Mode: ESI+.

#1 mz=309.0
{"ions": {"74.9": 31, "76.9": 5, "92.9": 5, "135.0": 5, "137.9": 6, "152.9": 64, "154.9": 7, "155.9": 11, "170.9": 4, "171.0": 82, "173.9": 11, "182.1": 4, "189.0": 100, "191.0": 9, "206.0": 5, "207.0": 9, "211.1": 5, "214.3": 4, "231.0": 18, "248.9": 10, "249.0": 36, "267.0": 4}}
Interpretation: Likely inorganic or metal-containing ion. Retention 207 s.

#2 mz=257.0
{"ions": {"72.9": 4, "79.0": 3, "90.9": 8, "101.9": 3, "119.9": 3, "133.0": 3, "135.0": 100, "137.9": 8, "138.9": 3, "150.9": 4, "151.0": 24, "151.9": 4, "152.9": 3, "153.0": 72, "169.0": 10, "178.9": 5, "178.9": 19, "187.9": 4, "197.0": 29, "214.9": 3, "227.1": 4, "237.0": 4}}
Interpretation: Likely inorganic or metal-containing ion. Retention 157 s.

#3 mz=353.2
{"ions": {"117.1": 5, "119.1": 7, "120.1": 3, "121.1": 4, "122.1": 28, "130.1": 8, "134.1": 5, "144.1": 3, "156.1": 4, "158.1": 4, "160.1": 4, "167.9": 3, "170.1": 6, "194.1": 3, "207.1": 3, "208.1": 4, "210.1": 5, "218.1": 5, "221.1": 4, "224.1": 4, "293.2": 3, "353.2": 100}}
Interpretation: Tentative composition C21H25N2O3+. Retention 217 s.
Possible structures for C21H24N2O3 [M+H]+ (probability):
- CC=C1C2CCN3CCC4(C(=Nc5ccccc54)C2(CO)C(=O)OC)C13, p=0.14
- 1,2-didehydro-3-hydroxy-2,3-dihydrotabersonine, CCC12C=CCN3CCC4(C(=Nc5ccccc54)C(O)(C(=O)OC)C1)C32, p=0.06
- not listed, p=0.80

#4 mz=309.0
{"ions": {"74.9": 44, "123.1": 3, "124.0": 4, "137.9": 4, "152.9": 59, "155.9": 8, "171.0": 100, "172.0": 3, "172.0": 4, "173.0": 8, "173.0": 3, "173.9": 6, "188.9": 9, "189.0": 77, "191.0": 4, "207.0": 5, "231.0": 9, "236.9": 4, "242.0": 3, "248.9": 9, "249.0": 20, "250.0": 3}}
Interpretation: Likely inorganic or metal-containing ion. Retention 193 s.

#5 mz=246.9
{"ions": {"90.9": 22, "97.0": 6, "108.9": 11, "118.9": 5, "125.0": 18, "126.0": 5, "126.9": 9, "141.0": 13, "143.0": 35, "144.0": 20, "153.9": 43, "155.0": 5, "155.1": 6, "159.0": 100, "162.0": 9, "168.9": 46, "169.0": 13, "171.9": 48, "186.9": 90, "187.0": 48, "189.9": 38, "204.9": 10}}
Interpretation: Likely inorganic or metal-containing ion. A better scan would help confirm this. Retention 202 s.

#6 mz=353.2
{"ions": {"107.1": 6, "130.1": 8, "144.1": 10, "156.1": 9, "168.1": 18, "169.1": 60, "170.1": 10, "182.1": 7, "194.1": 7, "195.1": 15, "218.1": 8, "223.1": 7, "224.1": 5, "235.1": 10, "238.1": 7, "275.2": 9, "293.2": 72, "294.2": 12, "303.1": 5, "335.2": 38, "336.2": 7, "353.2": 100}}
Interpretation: Likely formula C21H24N2O3 ([M+H]+, ion C21H25N2O3+). Retention 199 s.
Possible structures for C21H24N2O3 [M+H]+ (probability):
- 1,2-didehydro-3-hydroxy-2,3-dihydrotabersonine, CCC12C=CCN3CCC4(C(=Nc5ccccc54)C(O)(C(=O)OC)C1)C32, p=0.13
- not listed, p=0.87

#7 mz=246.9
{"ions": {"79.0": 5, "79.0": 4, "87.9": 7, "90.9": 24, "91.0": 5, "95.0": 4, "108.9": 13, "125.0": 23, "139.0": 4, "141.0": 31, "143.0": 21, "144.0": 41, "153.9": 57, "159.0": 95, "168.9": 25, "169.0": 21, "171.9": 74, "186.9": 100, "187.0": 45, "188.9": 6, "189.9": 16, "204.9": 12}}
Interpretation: Likely inorganic or metal-containing ion. A better scan would help confirm this. Retention 210 s.

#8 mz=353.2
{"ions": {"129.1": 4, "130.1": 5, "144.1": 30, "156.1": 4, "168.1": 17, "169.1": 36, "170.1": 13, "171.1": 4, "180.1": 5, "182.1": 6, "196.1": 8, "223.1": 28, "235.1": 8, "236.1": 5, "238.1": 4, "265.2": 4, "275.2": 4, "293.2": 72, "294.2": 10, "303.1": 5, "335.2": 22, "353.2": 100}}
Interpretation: Likely formula C21H24N2O3 ([M+H]+, ion C21H25N2O3+). Retention 198 s.
Possible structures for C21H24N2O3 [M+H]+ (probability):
- 1,2-didehydro-3-hydroxy-2,3-dihydrotabersonine, CCC12C=CCN3CCC4(C(=Nc5ccccc54)C(O)(C(=O)OC)C1)C32, p=0.13
- not listed, p=0.87

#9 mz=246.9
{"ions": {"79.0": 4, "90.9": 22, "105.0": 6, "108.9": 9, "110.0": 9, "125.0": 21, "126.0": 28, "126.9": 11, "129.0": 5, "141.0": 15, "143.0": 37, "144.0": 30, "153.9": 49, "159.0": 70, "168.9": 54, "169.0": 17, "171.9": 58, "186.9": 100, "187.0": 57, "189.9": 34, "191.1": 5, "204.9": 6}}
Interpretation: Likely inorganic or metal-containing ion. A better scan would help confirm this. Retention 207 s.

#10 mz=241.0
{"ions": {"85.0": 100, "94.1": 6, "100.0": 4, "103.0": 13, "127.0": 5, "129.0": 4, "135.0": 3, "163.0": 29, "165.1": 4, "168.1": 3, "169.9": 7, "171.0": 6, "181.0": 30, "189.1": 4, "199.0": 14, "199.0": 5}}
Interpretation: Likely inorganic or metal-containing ion. Retention 201 s.

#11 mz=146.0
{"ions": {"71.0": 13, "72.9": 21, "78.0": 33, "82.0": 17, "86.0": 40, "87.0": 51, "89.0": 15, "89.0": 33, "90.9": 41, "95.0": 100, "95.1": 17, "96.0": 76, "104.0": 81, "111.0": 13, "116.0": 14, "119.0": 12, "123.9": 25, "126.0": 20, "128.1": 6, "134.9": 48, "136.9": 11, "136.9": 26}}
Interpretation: Likely inorganic or metal-containing ion. A better scan would help confirm this. Retention 197 s.

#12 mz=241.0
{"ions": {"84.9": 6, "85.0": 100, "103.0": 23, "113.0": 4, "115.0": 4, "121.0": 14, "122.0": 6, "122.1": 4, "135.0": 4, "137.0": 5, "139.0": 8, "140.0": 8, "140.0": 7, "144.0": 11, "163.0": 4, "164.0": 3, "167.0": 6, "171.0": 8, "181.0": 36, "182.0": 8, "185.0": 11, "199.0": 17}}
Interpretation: Likely inorganic or metal-containing ion. Retention 218 s.

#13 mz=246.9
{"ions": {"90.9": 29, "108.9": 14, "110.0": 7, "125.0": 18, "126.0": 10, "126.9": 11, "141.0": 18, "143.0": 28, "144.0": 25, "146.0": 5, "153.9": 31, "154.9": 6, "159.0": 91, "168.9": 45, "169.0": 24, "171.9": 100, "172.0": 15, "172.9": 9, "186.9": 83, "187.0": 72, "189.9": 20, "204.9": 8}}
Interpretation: Likely inorganic or metal-containing ion. A better scan would help confirm this. Retention 201 s.

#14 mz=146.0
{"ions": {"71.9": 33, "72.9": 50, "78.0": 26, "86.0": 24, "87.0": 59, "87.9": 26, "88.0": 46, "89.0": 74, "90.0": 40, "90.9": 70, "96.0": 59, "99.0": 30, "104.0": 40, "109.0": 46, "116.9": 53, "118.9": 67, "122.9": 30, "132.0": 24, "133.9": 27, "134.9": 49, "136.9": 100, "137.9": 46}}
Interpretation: Likely inorganic or metal-containing ion. A better scan would help confirm this. Retention 168 s.

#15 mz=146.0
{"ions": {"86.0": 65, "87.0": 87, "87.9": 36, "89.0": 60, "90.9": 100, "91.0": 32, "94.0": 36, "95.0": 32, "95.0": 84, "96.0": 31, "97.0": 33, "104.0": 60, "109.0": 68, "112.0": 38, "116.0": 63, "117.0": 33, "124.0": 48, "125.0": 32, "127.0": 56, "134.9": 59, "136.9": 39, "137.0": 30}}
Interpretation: Likely inorganic or metal-containing ion. A better scan would help confirm this. Retention 183 s.

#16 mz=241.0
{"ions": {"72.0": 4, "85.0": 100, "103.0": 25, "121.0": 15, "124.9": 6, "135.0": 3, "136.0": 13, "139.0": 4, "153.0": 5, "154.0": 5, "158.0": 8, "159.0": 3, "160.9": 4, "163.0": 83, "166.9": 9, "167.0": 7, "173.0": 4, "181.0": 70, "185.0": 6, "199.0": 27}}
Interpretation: Likely inorganic or metal-containing ion. Retention 204 s.

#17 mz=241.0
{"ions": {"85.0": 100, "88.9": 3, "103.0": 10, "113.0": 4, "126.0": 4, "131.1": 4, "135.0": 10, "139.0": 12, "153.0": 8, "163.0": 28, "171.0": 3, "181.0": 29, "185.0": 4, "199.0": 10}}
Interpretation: Likely inorganic or metal-containing ion. Retention 195 s.

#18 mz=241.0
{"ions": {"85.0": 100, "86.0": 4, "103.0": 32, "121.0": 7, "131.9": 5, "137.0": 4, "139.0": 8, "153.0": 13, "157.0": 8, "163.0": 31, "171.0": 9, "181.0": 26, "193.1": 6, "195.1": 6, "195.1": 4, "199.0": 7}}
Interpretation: Likely inorganic or metal-containing ion. Retention 161 s.

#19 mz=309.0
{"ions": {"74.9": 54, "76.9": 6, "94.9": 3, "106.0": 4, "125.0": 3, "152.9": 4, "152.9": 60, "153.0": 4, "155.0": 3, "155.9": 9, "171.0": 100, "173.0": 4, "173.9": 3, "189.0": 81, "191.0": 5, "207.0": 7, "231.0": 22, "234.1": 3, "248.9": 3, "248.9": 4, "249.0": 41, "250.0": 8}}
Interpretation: Likely inorganic or metal-containing ion. Retention 192 s.

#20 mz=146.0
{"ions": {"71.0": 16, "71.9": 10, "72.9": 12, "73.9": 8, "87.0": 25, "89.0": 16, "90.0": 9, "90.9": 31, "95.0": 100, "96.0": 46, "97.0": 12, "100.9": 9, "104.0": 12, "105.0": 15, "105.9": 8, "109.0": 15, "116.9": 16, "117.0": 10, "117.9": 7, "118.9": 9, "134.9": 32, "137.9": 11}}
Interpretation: Likely inorganic or metal-containing ion. A better scan would help confirm this. Retention 155 s.

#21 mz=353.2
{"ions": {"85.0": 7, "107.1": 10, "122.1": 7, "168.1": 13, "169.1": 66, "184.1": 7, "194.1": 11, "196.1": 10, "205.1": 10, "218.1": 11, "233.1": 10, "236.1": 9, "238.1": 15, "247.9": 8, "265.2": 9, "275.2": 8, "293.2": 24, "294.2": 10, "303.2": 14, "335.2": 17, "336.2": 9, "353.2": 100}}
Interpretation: The ion is C21H25N2O3+. A better scan would help confirm this. Retention 201 s.

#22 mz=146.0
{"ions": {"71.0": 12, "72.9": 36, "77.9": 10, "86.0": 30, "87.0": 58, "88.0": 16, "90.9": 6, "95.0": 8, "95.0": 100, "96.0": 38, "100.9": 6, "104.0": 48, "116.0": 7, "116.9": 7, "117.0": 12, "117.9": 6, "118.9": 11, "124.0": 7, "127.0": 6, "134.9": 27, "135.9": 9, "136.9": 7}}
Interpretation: Likely inorganic or metal-containing ion. A better scan would help confirm this. Retention 180 s.

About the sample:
MS platform: Maxis II HD Bruker q-TOF
Run type: standard
Title: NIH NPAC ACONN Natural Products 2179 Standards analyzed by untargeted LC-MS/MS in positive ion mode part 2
